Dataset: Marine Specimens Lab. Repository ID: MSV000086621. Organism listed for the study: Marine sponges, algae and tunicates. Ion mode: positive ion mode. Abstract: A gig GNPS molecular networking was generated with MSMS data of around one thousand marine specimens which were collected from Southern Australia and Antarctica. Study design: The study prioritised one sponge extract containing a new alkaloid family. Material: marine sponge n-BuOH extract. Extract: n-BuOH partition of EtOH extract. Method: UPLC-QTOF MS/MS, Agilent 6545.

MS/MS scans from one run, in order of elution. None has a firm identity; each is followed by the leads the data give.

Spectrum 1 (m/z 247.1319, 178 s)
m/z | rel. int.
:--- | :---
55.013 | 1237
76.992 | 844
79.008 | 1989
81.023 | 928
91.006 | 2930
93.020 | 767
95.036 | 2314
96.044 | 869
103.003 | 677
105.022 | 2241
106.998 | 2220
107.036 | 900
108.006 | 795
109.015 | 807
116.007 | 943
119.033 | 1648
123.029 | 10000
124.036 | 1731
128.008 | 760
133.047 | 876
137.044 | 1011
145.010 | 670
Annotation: No confident formula. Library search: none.

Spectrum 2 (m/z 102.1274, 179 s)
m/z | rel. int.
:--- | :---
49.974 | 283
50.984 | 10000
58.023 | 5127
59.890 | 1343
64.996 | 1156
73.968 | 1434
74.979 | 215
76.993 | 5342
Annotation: Tentative composition C6H16N+. Some main peaks are unassigned, so the spectrum may be mixed.

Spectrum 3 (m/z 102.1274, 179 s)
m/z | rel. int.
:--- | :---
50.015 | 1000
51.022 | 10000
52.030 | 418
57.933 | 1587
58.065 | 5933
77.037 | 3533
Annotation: C6H16N+; most likely C6H15N as [M+H]+. No structure assigned.

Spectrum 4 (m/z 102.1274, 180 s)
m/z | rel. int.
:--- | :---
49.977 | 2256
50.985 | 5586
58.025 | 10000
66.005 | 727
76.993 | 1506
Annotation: Tentative composition C6H16N+. Some main peaks are unassigned, so the spectrum may be mixed.

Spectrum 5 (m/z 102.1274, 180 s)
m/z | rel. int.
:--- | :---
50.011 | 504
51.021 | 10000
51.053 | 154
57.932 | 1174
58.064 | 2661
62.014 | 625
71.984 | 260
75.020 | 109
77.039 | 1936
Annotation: The ion is C6H16N+. This scan alone may not settle the call. Some main peaks are unassigned, so the spectrum may be mixed.

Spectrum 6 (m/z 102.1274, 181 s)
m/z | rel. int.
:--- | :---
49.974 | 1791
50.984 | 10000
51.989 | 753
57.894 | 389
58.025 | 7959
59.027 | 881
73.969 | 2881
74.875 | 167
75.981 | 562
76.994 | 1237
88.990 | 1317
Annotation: Tentative composition C6H16N+. Some main peaks are unassigned, so the spectrum may be mixed.

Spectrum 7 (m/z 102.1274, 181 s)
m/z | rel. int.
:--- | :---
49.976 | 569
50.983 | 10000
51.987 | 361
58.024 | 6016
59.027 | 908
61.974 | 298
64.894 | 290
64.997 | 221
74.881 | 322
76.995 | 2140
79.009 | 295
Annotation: Tentative composition C6H16N+. Some main peaks are unassigned, so the spectrum may be mixed.

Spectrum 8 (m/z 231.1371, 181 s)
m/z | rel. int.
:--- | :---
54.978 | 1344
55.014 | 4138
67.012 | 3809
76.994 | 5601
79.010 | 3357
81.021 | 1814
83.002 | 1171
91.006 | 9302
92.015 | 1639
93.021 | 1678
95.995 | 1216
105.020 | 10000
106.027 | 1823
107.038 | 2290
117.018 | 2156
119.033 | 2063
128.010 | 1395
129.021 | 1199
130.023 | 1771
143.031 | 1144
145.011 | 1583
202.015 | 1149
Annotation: Tentative composition C15H19O2+. Another ion of the same compound would help confirm this. Some main peaks are unassigned, so the spectrum may be mixed.
